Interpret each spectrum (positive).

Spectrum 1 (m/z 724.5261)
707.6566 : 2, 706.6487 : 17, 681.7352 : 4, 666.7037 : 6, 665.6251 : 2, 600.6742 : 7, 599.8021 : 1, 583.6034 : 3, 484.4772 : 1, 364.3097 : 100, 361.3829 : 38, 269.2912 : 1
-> Ion formula C41H75NO7P+; adduct and structure open. Likely class: Glycerophospholipids. This scan alone may not settle the call. Estimated probability 0.98. Retention time: 5095 s.
Fragment ions: m/z 361.3829 C26H49+

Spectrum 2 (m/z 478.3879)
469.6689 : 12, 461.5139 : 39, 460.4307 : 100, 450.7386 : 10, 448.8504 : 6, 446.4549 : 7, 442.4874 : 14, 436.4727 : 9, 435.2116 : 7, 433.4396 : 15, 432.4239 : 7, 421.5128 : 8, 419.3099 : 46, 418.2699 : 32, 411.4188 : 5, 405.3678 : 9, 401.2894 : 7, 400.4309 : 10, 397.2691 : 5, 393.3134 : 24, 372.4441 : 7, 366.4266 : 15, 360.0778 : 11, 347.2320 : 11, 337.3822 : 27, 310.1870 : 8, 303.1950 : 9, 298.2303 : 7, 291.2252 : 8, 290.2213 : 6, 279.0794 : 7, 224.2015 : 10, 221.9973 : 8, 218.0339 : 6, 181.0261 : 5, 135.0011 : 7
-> Ion formula probably C29H52NO4+. Much of the strong signal is not assigned to this ion. Retention time: 5101 s.

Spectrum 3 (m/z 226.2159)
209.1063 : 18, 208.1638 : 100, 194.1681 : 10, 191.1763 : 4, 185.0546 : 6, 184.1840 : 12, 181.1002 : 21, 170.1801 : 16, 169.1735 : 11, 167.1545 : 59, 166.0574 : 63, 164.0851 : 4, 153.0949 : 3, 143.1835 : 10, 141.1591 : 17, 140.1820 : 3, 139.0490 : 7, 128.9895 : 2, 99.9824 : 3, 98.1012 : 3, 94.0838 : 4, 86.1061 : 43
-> Ion formula probably C14H28NO+. Another ion of the same compound would help confirm this. Much of the strong signal is not assigned to this ion. Retention time: 5110 s.

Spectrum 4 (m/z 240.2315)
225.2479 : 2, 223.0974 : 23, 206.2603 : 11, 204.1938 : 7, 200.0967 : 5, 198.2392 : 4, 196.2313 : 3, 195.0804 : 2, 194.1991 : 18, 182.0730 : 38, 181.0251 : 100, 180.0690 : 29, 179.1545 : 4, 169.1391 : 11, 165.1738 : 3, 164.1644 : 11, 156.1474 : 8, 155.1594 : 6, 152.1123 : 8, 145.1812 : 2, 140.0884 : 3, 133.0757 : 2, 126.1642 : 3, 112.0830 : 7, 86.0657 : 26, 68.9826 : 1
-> Ion formula probably C15H30NO+. Much of the strong signal is not assigned to this ion. Retention time: 5120 s.

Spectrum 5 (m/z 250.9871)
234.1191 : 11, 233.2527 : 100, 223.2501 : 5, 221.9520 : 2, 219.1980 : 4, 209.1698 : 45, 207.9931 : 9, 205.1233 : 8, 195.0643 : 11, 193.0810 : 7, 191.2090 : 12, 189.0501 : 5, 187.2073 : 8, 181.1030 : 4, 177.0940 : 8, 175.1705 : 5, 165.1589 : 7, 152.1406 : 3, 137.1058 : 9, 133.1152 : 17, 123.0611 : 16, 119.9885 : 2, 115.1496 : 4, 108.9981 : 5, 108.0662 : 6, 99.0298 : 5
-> Likely inorganic or metal-containing ion. This scan alone may not settle the call. Estimated probability 0.78. Retention time: 5122 s.

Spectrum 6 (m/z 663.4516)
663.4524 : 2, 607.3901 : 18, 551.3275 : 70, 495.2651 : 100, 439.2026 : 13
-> Likely Tris(2,4-di-tert-butylphenyl)phosphate, CC(C)(C)c1ccc(OP(=O)(Oc2ccc(C(C)(C)C)cc2C(C)(C)C)Oc2ccc(C(C)(C)C)cc2C(C)(C)C)c(C(C)(C)C)c1 (C42H63O4P, [M+H]+). Likely class: Organic phosphoric acids and derivatives. Estimated probability 0.80. Retention time: 5127 s.
Fragment ions: m/z 439.2026 C26H32O4P+ | m/z 495.2651 C30H40O4P+ | m/z 551.3275 C34H48O4P+ | m/z 607.3901 C38H56O4P+ (loss of C4H8) | m/z 663.4524 C42H64O4P+ precursor
Chance of each structure for C42H63O4P [M+H]+: Tris(2,4-di-tert-butylphenyl)phosphate, CC(C)(C)c1ccc(OP(=O)(Oc2ccc(C(C)(C)C)cc2C(C)(C)C)Oc2ccc(C(C)(C)C)cc2C(C)(C)C)c(C(C)(C)C)c1, p=0.80 | tris(3,5-ditert-butylphenyl) phosphate, CC(C)(C)c1cc(OP(=O)(Oc2cc(C(C)(C)C)cc(C(C)(C)C)c2)Oc2cc(C(C)(C)C)cc(C(C)(C)C)c2)cc(C(C)(C)C)c1, p=0.04 | something else, p=0.16

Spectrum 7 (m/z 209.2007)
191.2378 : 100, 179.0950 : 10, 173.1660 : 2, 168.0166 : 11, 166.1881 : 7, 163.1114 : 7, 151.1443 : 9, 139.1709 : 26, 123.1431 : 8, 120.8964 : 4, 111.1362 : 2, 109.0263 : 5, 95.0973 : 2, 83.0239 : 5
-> Ion formula C13H25N2+; adduct and structure open. This scan alone may not settle the call. Much of the strong signal is not assigned to this ion. Retention time: 5137 s.

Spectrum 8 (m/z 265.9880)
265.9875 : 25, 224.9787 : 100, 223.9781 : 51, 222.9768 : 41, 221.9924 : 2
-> Likely inorganic or metal-containing ion. Estimated probability 0.80. Retention time: 5144 s.

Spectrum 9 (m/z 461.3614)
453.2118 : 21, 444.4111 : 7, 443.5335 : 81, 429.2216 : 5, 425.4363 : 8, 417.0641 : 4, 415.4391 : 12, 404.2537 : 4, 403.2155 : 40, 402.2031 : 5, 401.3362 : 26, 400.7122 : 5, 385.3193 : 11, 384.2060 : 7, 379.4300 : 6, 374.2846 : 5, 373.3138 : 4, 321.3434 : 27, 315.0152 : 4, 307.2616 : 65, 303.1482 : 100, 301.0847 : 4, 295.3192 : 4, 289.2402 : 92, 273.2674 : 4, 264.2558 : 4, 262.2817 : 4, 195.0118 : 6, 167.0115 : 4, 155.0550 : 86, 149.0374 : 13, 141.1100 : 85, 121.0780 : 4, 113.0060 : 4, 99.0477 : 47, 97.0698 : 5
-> Ion formula probably C29H49O4+. This scan alone may not settle the call. Much of the strong signal is not assigned to this ion. Retention time: 5166 s.

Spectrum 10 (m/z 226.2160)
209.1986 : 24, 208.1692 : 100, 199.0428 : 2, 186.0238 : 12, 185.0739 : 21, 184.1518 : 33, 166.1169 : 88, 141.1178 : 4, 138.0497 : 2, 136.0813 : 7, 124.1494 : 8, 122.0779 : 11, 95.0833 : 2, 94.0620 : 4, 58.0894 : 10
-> Ion formula probably C14H28NO+. Another ion of the same compound would help confirm this. Much of the strong signal is not assigned to this ion. Retention time: 5171 s.

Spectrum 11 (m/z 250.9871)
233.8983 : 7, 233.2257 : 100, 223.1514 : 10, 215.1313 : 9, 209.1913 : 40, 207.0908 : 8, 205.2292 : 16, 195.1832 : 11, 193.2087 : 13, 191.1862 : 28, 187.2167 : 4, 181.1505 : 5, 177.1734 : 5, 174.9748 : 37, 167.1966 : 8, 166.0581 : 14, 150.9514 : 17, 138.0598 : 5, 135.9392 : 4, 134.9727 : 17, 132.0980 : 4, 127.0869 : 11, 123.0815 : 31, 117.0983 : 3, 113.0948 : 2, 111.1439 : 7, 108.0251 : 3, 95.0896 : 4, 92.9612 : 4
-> Likely inorganic or metal-containing ion. This scan alone may not settle the call. Estimated probability 0.78. Retention time: 5181 s.

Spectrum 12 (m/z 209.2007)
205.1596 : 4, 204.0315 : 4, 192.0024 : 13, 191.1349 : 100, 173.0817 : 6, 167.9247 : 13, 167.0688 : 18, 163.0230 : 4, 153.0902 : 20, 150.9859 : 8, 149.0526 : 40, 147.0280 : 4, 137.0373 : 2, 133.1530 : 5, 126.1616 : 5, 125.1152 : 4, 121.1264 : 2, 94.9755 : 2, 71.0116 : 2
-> Ion formula C13H25N2+; adduct and structure open. This scan alone may not settle the call. Much of the strong signal is not assigned to this ion. Retention time: 5199 s.

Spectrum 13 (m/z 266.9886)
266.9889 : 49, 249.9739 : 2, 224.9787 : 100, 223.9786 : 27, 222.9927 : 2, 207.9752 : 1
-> Likely inorganic or metal-containing ion. Estimated probability 0.80. Retention time: 5203 s.

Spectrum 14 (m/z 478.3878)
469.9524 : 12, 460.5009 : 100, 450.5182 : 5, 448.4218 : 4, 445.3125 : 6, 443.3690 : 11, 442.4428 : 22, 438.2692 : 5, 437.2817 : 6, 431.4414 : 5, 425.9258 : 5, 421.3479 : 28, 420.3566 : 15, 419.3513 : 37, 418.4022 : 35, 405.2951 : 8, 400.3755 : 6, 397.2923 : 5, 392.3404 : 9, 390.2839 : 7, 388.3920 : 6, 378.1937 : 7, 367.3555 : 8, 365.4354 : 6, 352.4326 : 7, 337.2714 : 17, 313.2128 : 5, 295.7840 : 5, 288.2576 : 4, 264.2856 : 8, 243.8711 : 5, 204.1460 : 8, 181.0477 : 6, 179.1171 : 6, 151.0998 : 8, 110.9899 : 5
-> Ion formula probably C29H52NO4+. Much of the strong signal is not assigned to this ion. Retention time: 5226 s.

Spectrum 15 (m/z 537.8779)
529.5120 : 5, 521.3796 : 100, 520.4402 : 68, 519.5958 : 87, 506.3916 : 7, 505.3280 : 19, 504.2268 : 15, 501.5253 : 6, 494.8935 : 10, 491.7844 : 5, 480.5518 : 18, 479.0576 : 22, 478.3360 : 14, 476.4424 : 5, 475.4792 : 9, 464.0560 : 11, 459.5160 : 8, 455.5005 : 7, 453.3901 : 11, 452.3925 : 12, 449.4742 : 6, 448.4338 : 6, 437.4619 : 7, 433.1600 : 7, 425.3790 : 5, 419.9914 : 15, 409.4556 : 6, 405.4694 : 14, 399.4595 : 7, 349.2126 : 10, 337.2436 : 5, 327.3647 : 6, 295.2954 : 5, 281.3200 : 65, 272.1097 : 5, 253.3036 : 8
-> Likely inorganic or metal-containing ion. This scan alone may not settle the call. Estimated probability 0.78. Retention time: 5227 s.

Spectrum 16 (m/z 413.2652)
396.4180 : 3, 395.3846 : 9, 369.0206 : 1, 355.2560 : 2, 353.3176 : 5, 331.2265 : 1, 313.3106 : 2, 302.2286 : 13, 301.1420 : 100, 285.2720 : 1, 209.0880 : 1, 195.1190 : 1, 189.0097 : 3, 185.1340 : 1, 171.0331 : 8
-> [M+Na]+ of C24H38O4; a weak lead is Diisooctyl phthalate, CC(C)CCCCCOC(=O)c1ccccc1C(=O)OCCCCCC(C)C or something close to it. Likely class: Benzene and substituted derivatives. Estimated probability 0.55. Retention time: 5232 s.
Fragment ions: m/z 301.1420 C16H22NaO4+
Chance of each structure for C24H38O4 [M+Na]+: Dioctyl Phthalate, CCCCCCCCOC(=O)c1ccccc1C(=O)OCCCCCCCC, p=0.30 | Diisooctyl phthalate, CC(C)CCCCCOC(=O)c1ccccc1C(=O)OCCCCCC(C)C, p=0.10 | CCCCCCC(C)OC(=O)c1ccccc1C(=O)OC(C)CCCCCC, p=0.05 | CCCCCCCCOC(=O)c1ccccc1C(=O)OCC(C)CC(C)(C)C, p=0.04 | something else, p=0.51

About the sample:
Organism or sample type: Papio anubis
MS platform: LTQ Orbitrap Velos (Thermo Scientific)
Study design: Study of how moderate maternal nutrient restriction causing intrauterine growth restriction affects fetal baboon cardiac tissue. Lipidomics of fetal heart tissue was done, with fetuses from control-fed or 70% diet-restricted mothers.
Material: fetal cardiac tissue
Title: MetaboLights MTBLS426 - GNPS Sexual dimorphism in the fetal cardiac response to maternal nutrient restriction.
MassIVE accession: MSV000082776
